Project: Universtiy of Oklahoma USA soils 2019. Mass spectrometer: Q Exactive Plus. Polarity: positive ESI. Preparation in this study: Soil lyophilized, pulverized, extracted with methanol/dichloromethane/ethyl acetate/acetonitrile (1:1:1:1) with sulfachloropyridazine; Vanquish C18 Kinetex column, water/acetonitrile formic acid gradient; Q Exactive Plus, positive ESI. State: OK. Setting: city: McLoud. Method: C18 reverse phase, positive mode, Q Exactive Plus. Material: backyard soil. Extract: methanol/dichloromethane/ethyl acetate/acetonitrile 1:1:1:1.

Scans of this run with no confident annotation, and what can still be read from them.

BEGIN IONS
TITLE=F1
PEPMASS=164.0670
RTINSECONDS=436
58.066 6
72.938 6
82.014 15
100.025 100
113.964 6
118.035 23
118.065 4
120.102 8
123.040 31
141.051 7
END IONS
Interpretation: Probably not a sample metabolite as such: magnesium adduct ion, MgC6H10N3O+. Confidence 0.56.

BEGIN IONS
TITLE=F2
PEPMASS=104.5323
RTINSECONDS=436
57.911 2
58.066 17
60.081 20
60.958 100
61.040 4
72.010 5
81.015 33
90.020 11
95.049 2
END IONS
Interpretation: No annotation.

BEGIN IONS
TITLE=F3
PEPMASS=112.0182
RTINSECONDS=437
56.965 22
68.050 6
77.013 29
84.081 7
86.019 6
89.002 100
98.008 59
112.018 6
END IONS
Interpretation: No confident match or formula.

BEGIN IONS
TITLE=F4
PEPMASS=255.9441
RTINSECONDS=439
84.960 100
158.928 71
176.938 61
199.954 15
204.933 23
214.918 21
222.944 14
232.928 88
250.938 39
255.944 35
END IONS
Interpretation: Likely inorganic or metal-containing ion. Confidence 0.80.

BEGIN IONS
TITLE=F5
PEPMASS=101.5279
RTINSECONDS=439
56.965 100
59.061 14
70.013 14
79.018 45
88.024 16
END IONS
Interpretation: No annotation.

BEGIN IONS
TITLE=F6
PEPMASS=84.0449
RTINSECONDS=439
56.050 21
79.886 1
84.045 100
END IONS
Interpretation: The ion is C4H6NO+. A better scan would help confirm this. Confidence 0.98.
Fragment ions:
- 56.050: C3H6N+
- 84.045: C4H6NO+ precursor

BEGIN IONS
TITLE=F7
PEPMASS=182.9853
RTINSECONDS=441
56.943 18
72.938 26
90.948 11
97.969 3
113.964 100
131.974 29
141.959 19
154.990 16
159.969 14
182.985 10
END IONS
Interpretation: Likely inorganic or metal-containing ion. Confidence 0.80.

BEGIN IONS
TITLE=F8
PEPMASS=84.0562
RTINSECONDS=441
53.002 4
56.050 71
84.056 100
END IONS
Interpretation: Ion formula probably C3H6N3+.
